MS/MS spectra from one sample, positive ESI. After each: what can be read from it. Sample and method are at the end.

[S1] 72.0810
42.034 <12> C2H4N+ loss of C2H6; 42.041 <5>; 44.050 <100> C2H6N+ loss of C2H4; 53.039 <7>; 55.935 <8>;
55.958 <8>; 56.050 <26> C3H6N+ loss of CH4; 57.059 <5>; 70.062 <5>; 72.079 <12> C4H10N+ precursor
Best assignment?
Tentative composition C4H10N+. May be an in-source fragment. Estimated probability 0.64.

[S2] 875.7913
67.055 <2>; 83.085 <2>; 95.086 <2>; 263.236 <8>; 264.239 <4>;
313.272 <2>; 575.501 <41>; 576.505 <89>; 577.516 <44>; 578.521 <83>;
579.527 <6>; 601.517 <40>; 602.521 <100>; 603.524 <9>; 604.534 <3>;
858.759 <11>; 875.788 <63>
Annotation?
Tentative composition C55H104NO6+.

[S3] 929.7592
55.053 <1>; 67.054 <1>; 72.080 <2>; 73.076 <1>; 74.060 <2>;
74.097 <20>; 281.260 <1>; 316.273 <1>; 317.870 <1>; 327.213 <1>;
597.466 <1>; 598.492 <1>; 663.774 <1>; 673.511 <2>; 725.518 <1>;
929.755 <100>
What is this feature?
Small ions: 74.097 C4H12N+, 74.060 C3H8NO+, 73.076 C3H9N2+, 72.080 C4H10N+. No formula scored well. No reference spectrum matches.

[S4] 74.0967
44.050 <30> C2H6N+ loss of C2H6; 45.058 <5>; 46.066 <100> C2H8N+ loss of C2H4; 74.097 <18> C4H12N+ precursor
What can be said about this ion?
Composition C4H12N+; not identified further. May be an in-source fragment. Estimated probability 0.98.

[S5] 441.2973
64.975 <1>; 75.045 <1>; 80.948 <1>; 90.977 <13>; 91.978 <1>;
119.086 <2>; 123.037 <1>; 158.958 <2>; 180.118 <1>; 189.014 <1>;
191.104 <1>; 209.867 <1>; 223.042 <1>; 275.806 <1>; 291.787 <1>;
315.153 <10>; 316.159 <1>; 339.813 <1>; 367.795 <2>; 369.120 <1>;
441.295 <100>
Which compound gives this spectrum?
Tentative composition C26H42NaO4+. The call may need more than this one scan.

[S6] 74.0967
44.050 <20> C2H6N+ loss of C2H6; 45.058 <7>; 46.066 <100> C2H8N+ loss of C2H4; 74.097 <29> C4H12N+ precursor
Identity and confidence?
Composition C4H12N+; not identified further. May be an in-source fragment. Estimated probability 0.98.

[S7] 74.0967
44.050 <18> C2H6N+ loss of C2H6; 45.059 <2>; 46.066 <100> C2H8N+ loss of C2H4; 74.096 <14> C4H12N+ precursor
What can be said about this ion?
Composition C4H12N+; not identified further. May be an in-source fragment. Estimated probability 0.98.

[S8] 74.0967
44.050 <39> C2H6N+ loss of C2H6; 45.058 <9>; 46.066 <100> C2H8N+ loss of C2H4; 58.065 <2>; 74.096 <22> C4H12N+ precursor
Which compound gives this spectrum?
Composition C4H12N+; not identified further. May be an in-source fragment. Estimated probability 0.97.

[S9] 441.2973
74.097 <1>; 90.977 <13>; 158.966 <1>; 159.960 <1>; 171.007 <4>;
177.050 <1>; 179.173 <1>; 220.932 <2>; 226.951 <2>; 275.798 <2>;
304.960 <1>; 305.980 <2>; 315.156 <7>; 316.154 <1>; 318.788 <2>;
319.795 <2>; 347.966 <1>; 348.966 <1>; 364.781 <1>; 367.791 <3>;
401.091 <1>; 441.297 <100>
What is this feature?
Tentative composition C26H42NaO4+. The call may need more than this one scan.

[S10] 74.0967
44.050 <32> C2H6N+ loss of C2H6; 45.057 <2>; 46.066 <100> C2H8N+ loss of C2H4; 74.097 <22> C4H12N+ precursor
Identity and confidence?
Composition C4H12N+; not identified further. May be an in-source fragment. Estimated probability 0.98.

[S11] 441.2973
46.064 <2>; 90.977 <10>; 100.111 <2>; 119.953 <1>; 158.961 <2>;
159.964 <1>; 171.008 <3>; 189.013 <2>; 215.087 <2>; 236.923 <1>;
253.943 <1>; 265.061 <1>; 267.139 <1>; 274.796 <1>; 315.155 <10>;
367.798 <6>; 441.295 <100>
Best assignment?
[M+Na]+ of C26H42O4; a weak lead is Diisononyl phthalate, CC(C)CCCCCCOC(=O)c1ccccc1C(=O)OCCCCCCC(C)C or something close to it.

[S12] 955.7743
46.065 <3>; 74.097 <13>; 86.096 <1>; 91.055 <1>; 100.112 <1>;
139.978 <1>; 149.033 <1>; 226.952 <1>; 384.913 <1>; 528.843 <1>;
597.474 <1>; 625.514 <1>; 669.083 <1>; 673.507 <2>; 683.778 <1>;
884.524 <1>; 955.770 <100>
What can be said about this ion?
Small ions: 100.112 C6H14N+, 91.055 C7H7+, 86.096 C5H12N+, 74.097 C4H12N+, 46.065 C2H8N+. No formula scored well. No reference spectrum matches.

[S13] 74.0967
44.050 <30> C2H6N+ loss of C2H6; 45.058 <5>; 46.066 <100> C2H8N+ loss of C2H4; 74.097 <27> C4H12N+ precursor
Identity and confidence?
Composition C4H12N+; not identified further. May be an in-source fragment. Estimated probability 0.98.

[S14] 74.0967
44.050 <41> C2H6N+ loss of C2H6; 45.058 <5>; 46.066 <100> C2H8N+ loss of C2H4; 74.097 <15> C4H12N+ precursor
Annotation?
Composition C4H12N+; not identified further. May be an in-source fragment. Estimated probability 0.98.

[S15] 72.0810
42.034 <39> C2H4N+ loss of C2H6; 44.050 <100> C2H6N+ loss of C2H4; 55.933 <5>; 55.957 <6>; 57.057 <7>
Identity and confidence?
Tentative composition C4H10N+. May be an in-source fragment. Estimated probability 0.59.

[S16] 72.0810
42.034 <24> C2H4N+ loss of C2H6; 44.050 <100> C2H6N+ loss of C2H4; 44.137 <3>; 44.773 <2>; 57.058 <13>;
72.081 <19> C4H10N+ precursor
Identity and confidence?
Likely formula C4H9N ([M+H]+, ion C4H10N+). Likely class: Organonitrogen compounds. Estimated probability 0.81.
Candidates, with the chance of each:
- Dimethylethanolamine, CN(C)CCO as [M+H-H2O]+ 19%
- 1,2-dimethylaziridine, CC1CN1C as [M+H]+ 3%
- not listed 78%

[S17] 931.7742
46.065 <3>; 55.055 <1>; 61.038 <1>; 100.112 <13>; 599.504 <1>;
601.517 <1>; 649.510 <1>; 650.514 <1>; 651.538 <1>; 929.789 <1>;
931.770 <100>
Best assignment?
Small ions: 100.112 C6H14N+, 55.055 C4H7+, 46.065 C2H8N+. No formula scored well. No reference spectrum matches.

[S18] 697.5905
71.086 <2> C5H11+; 119.085 <1> C9H11+; 162.974 <1>; 241.091 <1>; 280.888 <1>;
282.275 <1>; 303.224 <1>; 329.243 <13> C20H34NaO2+; 330.247 <1>; 369.346 <1>;
443.143 <1>; 580.428 <1>; 638.306 <1>; 697.587 <100> C47H78NaO2+ precursor
Annotation?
Probably CE 20:3, C47H78O2, as [M+Na]+. Estimated probability 0.73.

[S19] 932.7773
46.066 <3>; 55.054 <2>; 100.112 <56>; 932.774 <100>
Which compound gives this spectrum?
Small ions: 100.112 C6H14N+, 46.066 C2H8N+. No formula scored well. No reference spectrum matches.

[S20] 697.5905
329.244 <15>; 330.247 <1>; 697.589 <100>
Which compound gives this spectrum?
Likely formula C47H78O2 ([M+Na]+, ion C47H78NaO2+). Likely class: Steroids and steroid derivatives. A better scan would help confirm this. Estimated probability 0.88.

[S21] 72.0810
42.034 <35> C2H4N+ loss of C2H6; 43.017 <4>; 43.041 <5>; 44.050 <100> C2H6N+ loss of C2H4; 55.956 <3>;
57.058 <9>; 72.082 <2> C4H10N+ precursor
Which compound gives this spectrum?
Tentative composition C4H10N+. Estimated probability 0.59.

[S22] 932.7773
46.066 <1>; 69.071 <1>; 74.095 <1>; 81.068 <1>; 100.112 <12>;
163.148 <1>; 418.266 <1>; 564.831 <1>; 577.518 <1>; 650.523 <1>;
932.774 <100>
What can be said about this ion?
Small ions: 163.148 C12H19+, 100.112 C6H14N+, 46.066 C2H8N+. No formula scored well. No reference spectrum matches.

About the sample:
Source: Homo sapiens
Mass spectrometer: 6545 Q-TOF LC/MS
Study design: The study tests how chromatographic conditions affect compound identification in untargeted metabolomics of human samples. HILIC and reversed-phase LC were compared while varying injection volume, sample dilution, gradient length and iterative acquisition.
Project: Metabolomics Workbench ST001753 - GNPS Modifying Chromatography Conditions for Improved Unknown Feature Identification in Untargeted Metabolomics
Tags: GNPS
Repository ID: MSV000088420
